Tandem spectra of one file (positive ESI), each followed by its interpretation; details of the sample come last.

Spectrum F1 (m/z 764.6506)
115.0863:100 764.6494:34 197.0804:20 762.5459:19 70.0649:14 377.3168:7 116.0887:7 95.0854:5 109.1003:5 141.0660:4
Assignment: Small ions: 115.0863 C5H11N2O+, 70.0649 C4H8N+. No formula scored well. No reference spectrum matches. tR 1319 s.

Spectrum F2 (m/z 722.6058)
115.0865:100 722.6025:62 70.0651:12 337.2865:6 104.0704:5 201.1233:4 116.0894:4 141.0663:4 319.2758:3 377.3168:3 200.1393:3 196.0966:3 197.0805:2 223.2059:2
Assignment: Small ions: 115.0865 C5H11N2O+, 70.0651 C4H8N+. Ranked ion formulas (unconfirmed): C42H80N3O6+ (92% of fragment height). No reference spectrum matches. tR 1311 s.

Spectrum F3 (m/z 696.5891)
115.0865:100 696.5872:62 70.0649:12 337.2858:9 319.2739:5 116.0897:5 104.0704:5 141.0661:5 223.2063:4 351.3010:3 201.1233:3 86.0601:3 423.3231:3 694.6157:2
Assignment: Ion formula probably C40H78N3O6+. tR 1311 s.
Peaks: m/z 70.0649 C4H8N+; m/z 104.0704 C4H10NO2+; m/z 115.0865 C5H11N2O+; m/z 141.0661 C6H9N2O2+; m/z 223.2063 C15H27O+; m/z 319.2739 C20H35N2O+; m/z 337.2858 C20H37N2O2+; m/z 696.5872 precursor

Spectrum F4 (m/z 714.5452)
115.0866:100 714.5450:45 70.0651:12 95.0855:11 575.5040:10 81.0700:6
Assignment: Small ions: 115.0866 C5H11N2O+, 95.0855 C7H11+, 81.0700 C6H9+, 70.0651 C4H8N+. No formula scored well. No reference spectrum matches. tR 1305 s.

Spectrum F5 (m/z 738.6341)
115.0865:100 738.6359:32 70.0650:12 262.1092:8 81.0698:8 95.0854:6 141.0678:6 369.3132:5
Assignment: Small ions: 115.0865 C5H11N2O+, 95.0854 C7H11+, 81.0698 C6H9+, 70.0650 C4H8N+. No formula scored well. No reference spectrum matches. tR 1305 s.

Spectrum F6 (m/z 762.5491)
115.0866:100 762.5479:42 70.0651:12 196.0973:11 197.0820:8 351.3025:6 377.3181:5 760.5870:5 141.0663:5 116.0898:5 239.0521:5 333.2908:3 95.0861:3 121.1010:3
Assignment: Small ions: 115.0866 C5H11N2O+, 70.0651 C4H8N+. No formula scored well. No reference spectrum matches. tR 1306 s.

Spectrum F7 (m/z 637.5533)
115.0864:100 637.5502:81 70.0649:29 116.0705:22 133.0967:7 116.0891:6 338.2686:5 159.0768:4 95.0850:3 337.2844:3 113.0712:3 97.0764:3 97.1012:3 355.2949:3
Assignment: Ion C38H73N2O5+, likely [M+H]+ of C38H72N2O5; structure open. Class: Carboxylic acids and derivatives. tR 1315 s.
Peaks: m/z 70.0649 C4H8N+; m/z 115.0864 C5H11N2O+; m/z 116.0705 C5H10NO2+; m/z 133.0967 C5H13N2O2+; m/z 159.0768 C6H11N2O3+; m/z 338.2686 C20H36NO3+; m/z 637.5502 precursor
Chance of each structure for C38H72N2O5 [M+H]+: CCCCCCCCC=CCCCCCCCC(=O)OC(CCCCCCC)CCCCCCC(=O)NC(CCCN)C(=O)O: 12%; CCCCCCC=CCCCCCCCC(=O)OC(CCCCCCCC)CCCCCCCC(=O)NC(CCCN)C(=O)O: 4%; CCCCCCCCC=CCCCCCCCC(=O)OC(CCCCCCCCCCCC)CC(=O)NC(CCCN)C(=O)O (in silico): 4%; CCCCCCCCC=CCCCCCCCCCC(=O)OC(CCCCCC)CCCCCC(=O)NC(CCCN)C(=O)O: 3%; none of these: 77%

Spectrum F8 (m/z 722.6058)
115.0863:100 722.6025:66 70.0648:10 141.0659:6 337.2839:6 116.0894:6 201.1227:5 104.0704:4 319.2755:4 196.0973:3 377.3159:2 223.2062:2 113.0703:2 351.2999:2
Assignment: Small ions: 141.0659 C6H9N2O2+, 115.0863 C5H11N2O+, 70.0648 C4H8N+. No formula scored well. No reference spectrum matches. tR 1310 s.

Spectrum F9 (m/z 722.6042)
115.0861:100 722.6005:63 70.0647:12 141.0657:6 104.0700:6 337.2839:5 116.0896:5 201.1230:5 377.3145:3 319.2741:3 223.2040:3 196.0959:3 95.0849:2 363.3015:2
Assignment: Small ions: 141.0657 C6H9N2O2+, 115.0861 C5H11N2O+, 104.0700 C4H10NO2+, 70.0647 C4H8N+. No formula scored well. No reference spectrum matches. tR 1323 s.

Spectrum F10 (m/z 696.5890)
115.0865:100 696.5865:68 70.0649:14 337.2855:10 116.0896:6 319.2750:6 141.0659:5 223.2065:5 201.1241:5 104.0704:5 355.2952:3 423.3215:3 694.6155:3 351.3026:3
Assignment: Ion formula probably C40H78N3O6+. tR 1314 s.
Peaks: m/z 70.0649 C4H8N+; m/z 104.0704 C4H10NO2+; m/z 115.0865 C5H11N2O+; m/z 141.0659 C6H9N2O2+; m/z 201.1241 C9H17N2O3+; m/z 223.2065 C15H27O+; m/z 319.2750 C20H35N2O+; m/z 337.2855 C20H37N2O2+; m/z 696.5865 precursor

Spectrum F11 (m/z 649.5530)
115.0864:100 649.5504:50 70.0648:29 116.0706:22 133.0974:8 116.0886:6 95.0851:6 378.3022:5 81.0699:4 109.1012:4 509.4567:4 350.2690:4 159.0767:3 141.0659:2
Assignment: [M+H]+ of C39H72N2O5; a weak lead is CCCCCCC=CCCCCCCCC(=O)OC(C=CCCCCCCCC)CCCCCCC(=O)NC(CCCN)C(=O)O or something close to it. Class: Carboxylic acids and derivatives. tR 1315 s.
Peaks: m/z 70.0648 C4H8N+; m/z 95.0851 C7H11+; m/z 115.0864 C5H11N2O+; m/z 116.0706 C5H10NO2+; m/z 133.0974 C5H13N2O2+; m/z 649.5504 precursor
Chance of each structure for C39H72N2O5 [M+H]+: CCCCCCC=CCCCCCCCC(=O)OC(C=CCCCCCCCC)CCCCCCC(=O)NC(CCCN)C(=O)O: 28%; none of these: 72%

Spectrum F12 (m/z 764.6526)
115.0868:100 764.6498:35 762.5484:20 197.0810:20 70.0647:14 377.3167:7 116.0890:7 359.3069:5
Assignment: Small ions: 115.0868 C5H11N2O+, 70.0647 C4H8N+. No formula scored well. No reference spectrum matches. tR 1320 s.

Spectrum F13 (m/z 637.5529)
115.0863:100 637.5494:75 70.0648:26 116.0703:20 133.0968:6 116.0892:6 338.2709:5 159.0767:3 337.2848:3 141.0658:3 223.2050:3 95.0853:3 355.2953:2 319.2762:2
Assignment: Ion C38H73N2O5+, likely [M+H]+ of C38H72N2O5; structure open. tR 1321 s.
Peaks: m/z 70.0648 C4H8N+; m/z 115.0863 C5H11N2O+; m/z 116.0703 C5H10NO2+; m/z 133.0968 C5H13N2O2+; m/z 637.5494 precursor
Chance of each structure for C38H72N2O5 [M+H]+: CCCCCCCCC=CCCCCCCCC(=O)OC(CCCCCCC)CCCCCCC(=O)NC(CCCN)C(=O)O: 12%; CCCCCCC=CCCCCCCCC(=O)OC(CCCCCCCC)CCCCCCCC(=O)NC(CCCN)C(=O)O: 4%; CCCCCCCCC=CCCCCCCCC(=O)OC(CCCCCCCCCCCC)CC(=O)NC(CCCN)C(=O)O (in silico): 4%; CCCCCCCCC=CCCCCCCCCCC(=O)OC(CCCCCC)CCCCCC(=O)NC(CCCN)C(=O)O: 3%; none of these: 77%

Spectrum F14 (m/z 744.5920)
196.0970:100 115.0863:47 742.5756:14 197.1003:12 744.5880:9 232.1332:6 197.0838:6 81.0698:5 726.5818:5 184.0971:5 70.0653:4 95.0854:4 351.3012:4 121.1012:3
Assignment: Small ions: 115.0863 C5H11N2O+, 81.0698 C6H9+. No formula scored well. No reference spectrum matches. tR 1300 s.

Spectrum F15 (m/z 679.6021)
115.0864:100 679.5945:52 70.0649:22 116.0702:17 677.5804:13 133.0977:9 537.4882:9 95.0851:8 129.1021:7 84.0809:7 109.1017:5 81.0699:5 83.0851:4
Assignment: Ion C41H79N2O5+, likely [M+H]+ of C41H78N2O5; structure open. tR 1322 s.
Peaks: m/z 70.0649 C4H8N+; m/z 81.0699 C6H9+; m/z 83.0851 C6H11+; m/z 84.0809 C5H10N+; m/z 95.0851 C7H11+; m/z 109.1017 C8H13+; m/z 115.0864 C5H11N2O+; m/z 116.0702 C5H10NO2+; m/z 129.1021 C6H13N2O+; m/z 133.0977 C5H13N2O2+; m/z 537.4882 C34H65O4+ loss of C7H14N2O; m/z 679.5945 precursor
Chance of each structure for C41H78N2O5 [M+H]+: CCCCCCCCC=CC(CCCCCCCCC(=O)NC(CCCN)C(=O)O)OC(=O)CCCCCCCCCCCCCCC: 30%; CCCCCCCCC=CCCCCCCCC(CC(=O)NC(CCCN)C(=O)O)OC(=O)CCCCCCCCCCCCCCC (in silico): 6%; none of these: 64%

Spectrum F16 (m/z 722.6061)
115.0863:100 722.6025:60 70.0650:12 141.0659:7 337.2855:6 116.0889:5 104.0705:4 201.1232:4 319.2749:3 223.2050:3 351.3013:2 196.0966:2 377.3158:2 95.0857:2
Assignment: Small ions: 141.0659 C6H9N2O2+, 115.0863 C5H11N2O+, 70.0650 C4H8N+. No formula scored well. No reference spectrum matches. tR 1324 s.

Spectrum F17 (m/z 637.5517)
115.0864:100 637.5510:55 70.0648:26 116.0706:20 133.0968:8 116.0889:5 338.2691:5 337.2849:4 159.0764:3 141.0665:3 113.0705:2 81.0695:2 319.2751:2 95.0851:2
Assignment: Ion C38H73N2O5+, likely [M+H]+ of C38H72N2O5; structure open. Class: Carboxylic acids and derivatives. tR 1319 s.
Peaks: m/z 70.0648 C4H8N+; m/z 115.0864 C5H11N2O+; m/z 116.0706 C5H10NO2+; m/z 133.0968 C5H13N2O2+; m/z 338.2691 C20H36NO3+; m/z 637.5510 precursor
Chance of each structure for C38H72N2O5 [M+H]+: CCCCCCCCC=CCCCCCCCC(=O)OC(CCCCCCC)CCCCCCC(=O)NC(CCCN)C(=O)O: 12%; CCCCCCC=CCCCCCCCC(=O)OC(CCCCCCCC)CCCCCCCC(=O)NC(CCCN)C(=O)O: 4%; CCCCCCCCC=CCCCCCCCC(=O)OC(CCCCCCCCCCCC)CC(=O)NC(CCCN)C(=O)O (in silico): 4%; CCCCCCCCC=CCCCCCCCCCC(=O)OC(CCCCCC)CCCCCC(=O)NC(CCCN)C(=O)O: 3%; none of these: 77%

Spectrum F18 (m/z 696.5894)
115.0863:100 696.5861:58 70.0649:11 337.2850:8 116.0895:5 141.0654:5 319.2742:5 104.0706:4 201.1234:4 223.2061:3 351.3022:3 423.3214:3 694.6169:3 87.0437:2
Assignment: Ion formula probably C40H78N3O6+. tR 1313 s.
Peaks: m/z 70.0649 C4H8N+; m/z 104.0706 C4H10NO2+; m/z 115.0863 C5H11N2O+; m/z 141.0654 C6H9N2O2+; m/z 319.2742 C20H35N2O+; m/z 337.2850 C20H37N2O2+; m/z 696.5861 precursor

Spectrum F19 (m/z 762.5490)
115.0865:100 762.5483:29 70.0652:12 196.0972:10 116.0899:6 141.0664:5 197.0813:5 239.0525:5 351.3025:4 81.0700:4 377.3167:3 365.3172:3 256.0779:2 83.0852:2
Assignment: Small ions: 115.0865 C5H11N2O+, 70.0652 C4H8N+. No formula scored well. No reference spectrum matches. tR 1304 s.

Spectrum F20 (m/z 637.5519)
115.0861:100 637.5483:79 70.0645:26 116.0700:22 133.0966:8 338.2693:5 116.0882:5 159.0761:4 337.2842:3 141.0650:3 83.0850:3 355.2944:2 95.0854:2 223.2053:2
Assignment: Ion C38H73N2O5+, likely [M+H]+ of C38H72N2O5; structure open. tR 1322 s.
Peaks: m/z 70.0645 C4H8N+; m/z 115.0861 C5H11N2O+; m/z 116.0700 C5H10NO2+; m/z 133.0966 C5H13N2O2+; m/z 338.2693 C20H36NO3+; m/z 637.5483 precursor
Chance of each structure for C38H72N2O5 [M+H]+: CCCCCCCCC=CCCCCCCCC(=O)OC(CCCCCCC)CCCCCCC(=O)NC(CCCN)C(=O)O: 12%; CCCCCCC=CCCCCCCCC(=O)OC(CCCCCCCC)CCCCCCCC(=O)NC(CCCN)C(=O)O: 4%; CCCCCCCCC=CCCCCCCCC(=O)OC(CCCCCCCCCCCC)CC(=O)NC(CCCN)C(=O)O (in silico): 4%; CCCCCCCCC=CCCCCCCCCCC(=O)OC(CCCCCC)CCCCCC(=O)NC(CCCN)C(=O)O: 3%; none of these: 77%

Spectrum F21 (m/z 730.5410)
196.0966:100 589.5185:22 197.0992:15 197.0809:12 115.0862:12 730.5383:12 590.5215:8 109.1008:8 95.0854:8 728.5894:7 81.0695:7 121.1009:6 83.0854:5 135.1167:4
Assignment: Ion C40H77NO8P+, likely [M+H]+ of C40H76NO8P; structure open. tR 1309 s.
Peaks: m/z 81.0695 C6H9+; m/z 83.0854 C6H11+; m/z 95.0854 C7H11+; m/z 109.1008 C8H13+; m/z 121.1009 C9H13+; m/z 196.0966 C10H14NO3+; m/z 197.0809 C10H13O4+; m/z 589.5185 C38H69O4+ loss of C2H8NO4P; m/z 730.5383 precursor

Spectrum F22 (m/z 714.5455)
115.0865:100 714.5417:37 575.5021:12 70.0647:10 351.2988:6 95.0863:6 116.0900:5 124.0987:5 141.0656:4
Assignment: Ion formula probably C42H77KNO5+. This ion alone may not settle the call. Much of the strong signal is not assigned to this ion. tR 1325 s.

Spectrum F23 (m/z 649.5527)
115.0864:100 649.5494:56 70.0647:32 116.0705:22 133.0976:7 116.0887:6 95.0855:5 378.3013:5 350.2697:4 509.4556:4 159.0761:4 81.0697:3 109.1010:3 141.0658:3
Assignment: [M+H]+ of C39H72N2O5; a weak lead is CCCCCCC=CCCCCCCCC(=O)OC(C=CCCCCCCCC)CCCCCCC(=O)NC(CCCN)C(=O)O or something close to it. tR 1314 s.
Peaks: m/z 70.0647 C4H8N+; m/z 95.0855 C7H11+; m/z 115.0864 C5H11N2O+; m/z 116.0705 C5H10NO2+; m/z 133.0976 C5H13N2O2+; m/z 350.2697 C21H36NO3+; m/z 378.3013 C23H40NO3+; m/z 509.4556 C32H61O4+ loss of C7H12N2O; m/z 649.5494 precursor
Chance of each structure for C39H72N2O5 [M+H]+: CCCCCCC=CCCCCCCCC(=O)OC(C=CCCCCCCCC)CCCCCCC(=O)NC(CCCN)C(=O)O: 28%; none of these: 72%

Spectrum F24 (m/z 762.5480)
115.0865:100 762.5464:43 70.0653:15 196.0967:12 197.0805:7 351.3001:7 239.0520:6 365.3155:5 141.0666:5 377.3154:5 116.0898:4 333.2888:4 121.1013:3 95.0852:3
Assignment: Small ions: 115.0865 C5H11N2O+, 70.0653 C4H8N+. No formula scored well. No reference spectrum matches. tR 1303 s.

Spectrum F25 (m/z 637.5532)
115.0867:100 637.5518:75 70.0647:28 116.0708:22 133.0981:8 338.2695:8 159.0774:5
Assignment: Ion C38H73N2O5+, likely [M+H]+ of C38H72N2O5; structure open. tR 1308 s.
Peaks: m/z 70.0647 C4H8N+; m/z 115.0867 C5H11N2O+; m/z 116.0708 C5H10NO2+; m/z 133.0981 C5H13N2O2+; m/z 338.2695 C20H36NO3+; m/z 637.5518 precursor
Chance of each structure for C38H72N2O5 [M+H]+: CCCCCCCCC=CCCCCCCCC(=O)OC(CCCCCCC)CCCCCCC(=O)NC(CCCN)C(=O)O: 12%; CCCCCCC=CCCCCCCCC(=O)OC(CCCCCCCC)CCCCCCCC(=O)NC(CCCN)C(=O)O: 4%; CCCCCCCCC=CCCCCCCCC(=O)OC(CCCCCCCCCCCC)CC(=O)NC(CCCN)C(=O)O (in silico): 4%; CCCCCCCCC=CCCCCCCCCCC(=O)OC(CCCCCC)CCCCCC(=O)NC(CCCN)C(=O)O: 3%; none of these: 77%

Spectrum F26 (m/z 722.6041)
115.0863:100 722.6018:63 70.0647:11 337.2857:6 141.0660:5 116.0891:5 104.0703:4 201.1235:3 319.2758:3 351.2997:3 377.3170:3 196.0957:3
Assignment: Small ions: 141.0660 C6H9N2O2+, 115.0863 C5H11N2O+, 70.0647 C4H8N+. No formula scored well. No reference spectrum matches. tR 1309 s.

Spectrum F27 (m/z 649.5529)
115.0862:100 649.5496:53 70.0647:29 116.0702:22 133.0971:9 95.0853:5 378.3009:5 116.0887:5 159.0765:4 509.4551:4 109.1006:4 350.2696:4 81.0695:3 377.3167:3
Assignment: [M+H]+ of C39H72N2O5; a weak lead is CCCCCCC=CCCCCCCCC(=O)OC(C=CCCCCCCCC)CCCCCCC(=O)NC(CCCN)C(=O)O or something close to it. tR 1313 s.
Peaks: m/z 70.0647 C4H8N+; m/z 95.0853 C7H11+; m/z 115.0862 C5H11N2O+; m/z 116.0702 C5H10NO2+; m/z 133.0971 C5H13N2O2+; m/z 159.0765 C6H11N2O3+; m/z 378.3009 C23H40NO3+; m/z 649.5496 precursor
Chance of each structure for C39H72N2O5 [M+H]+: CCCCCCC=CCCCCCCCC(=O)OC(C=CCCCCCCCC)CCCCCCC(=O)NC(CCCN)C(=O)O: 28%; none of these: 72%

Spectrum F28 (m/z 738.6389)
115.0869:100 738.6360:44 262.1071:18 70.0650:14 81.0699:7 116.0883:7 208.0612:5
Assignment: Small ions: 115.0869 C5H11N2O+, 81.0699 C6H9+, 70.0650 C4H8N+. No formula scored well. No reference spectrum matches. tR 1302 s.

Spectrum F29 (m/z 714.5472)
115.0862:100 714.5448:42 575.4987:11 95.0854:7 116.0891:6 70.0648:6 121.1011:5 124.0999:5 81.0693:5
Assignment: Small ions: 121.1011 C9H13+, 115.0862 C5H11N2O+, 95.0854 C7H11+, 81.0693 C6H9+, 70.0648 C4H8N+. No formula scored well. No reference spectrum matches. tR 1313 s.

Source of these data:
Species: Vibrio coralliilyticus
Instrument: impact II
Material: bacterial culture from coral isolate
Extract: fresh (wet) material
